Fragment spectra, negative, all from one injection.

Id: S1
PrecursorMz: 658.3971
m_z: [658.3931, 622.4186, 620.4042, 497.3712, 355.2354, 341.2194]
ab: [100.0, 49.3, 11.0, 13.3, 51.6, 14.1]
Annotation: Best ion formula, uncertain: C32H57ClN5O7-.
Fragment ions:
- 341.2194 C16H29N4O4-
- 355.2354 C17H31N4O4-
- 497.3712 C26H49N4O5-
- 622.4186 C32H56N5O7-
- 658.3931 C32H57ClN5O7- precursor

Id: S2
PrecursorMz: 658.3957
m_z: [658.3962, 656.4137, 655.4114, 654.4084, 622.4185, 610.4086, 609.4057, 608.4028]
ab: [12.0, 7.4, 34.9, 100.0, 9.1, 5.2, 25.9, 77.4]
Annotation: Best ion formula, uncertain: C32H57ClN5O7-. This scan alone may not settle the call. Much of the strong signal is not assigned to this ion.

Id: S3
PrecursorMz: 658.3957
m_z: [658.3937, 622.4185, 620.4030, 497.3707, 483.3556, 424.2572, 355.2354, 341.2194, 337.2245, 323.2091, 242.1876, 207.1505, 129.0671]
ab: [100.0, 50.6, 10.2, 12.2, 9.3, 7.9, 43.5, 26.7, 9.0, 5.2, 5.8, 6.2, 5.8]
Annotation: Best ion formula, uncertain: C32H57ClN5O7-.
Fragment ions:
- 129.0671 C5H9N2O2-
- 207.1505 C12H19N2O-
- 242.1876 C12H24N3O2-
- 323.2091 C16H27N4O3-
- 337.2245 C17H29N4O3-
- 341.2194 C16H29N4O4-
- 355.2354 C17H31N4O4-
- 424.2572 C20H34N5O5-
- 483.3556 C25H47N4O5-
- 497.3707 C26H49N4O5-
- 622.4185 C32H56N5O7-
- 658.3937 C32H57ClN5O7- precursor

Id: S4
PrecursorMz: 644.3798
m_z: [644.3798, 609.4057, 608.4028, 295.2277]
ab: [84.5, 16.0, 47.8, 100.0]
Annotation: Ion C31H55ClN5O7-, likely [M+Cl]- of C31H55N5O7; structure open. Likely class: Peptidomimetics. This scan alone may not settle the call.
Fragment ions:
- 608.4028 C31H54N5O7-
- 644.3798 C31H55ClN5O7- precursor

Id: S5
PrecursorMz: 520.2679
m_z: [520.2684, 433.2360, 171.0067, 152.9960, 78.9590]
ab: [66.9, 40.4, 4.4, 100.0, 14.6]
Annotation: Tentatively the lipid LPS 18:2 (C24H44NO9P, [M-H]-).
Fragment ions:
- 78.9590 O3P-
- 152.9960 C3H6O5P-
- 171.0067 C3H8O6P-
- 433.2360 C21H38O7P-
- 520.2684 C24H43NO9P- precursor

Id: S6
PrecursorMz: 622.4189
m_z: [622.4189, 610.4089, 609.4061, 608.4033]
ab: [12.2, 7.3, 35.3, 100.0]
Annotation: Ion C32H56N5O7-, likely [M-H]- of C32H57N5O7; structure open. Likely class: Peptidomimetics. This scan alone may not settle the call.
Fragment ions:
- 608.4033 C31H54N5O7-
- 622.4189 C32H56N5O7- precursor

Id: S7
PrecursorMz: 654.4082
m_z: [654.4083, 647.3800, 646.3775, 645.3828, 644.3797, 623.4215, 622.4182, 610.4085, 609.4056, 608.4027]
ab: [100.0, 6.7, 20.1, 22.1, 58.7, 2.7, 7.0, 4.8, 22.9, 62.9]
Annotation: Composition C32H56N5O9-; not identified further. This scan alone may not settle the call.

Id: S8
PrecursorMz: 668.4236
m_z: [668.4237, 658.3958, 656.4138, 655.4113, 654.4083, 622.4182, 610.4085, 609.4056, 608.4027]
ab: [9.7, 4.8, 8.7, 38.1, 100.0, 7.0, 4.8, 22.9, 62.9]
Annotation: Composition C33H58N5O9-; not identified further. This scan alone may not settle the call.
Fragment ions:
- 608.4027 C31H54N5O7-
- 622.4182 C32H56N5O7-
- 654.4083 C32H56N5O9-
- 668.4237 C33H58N5O9- precursor
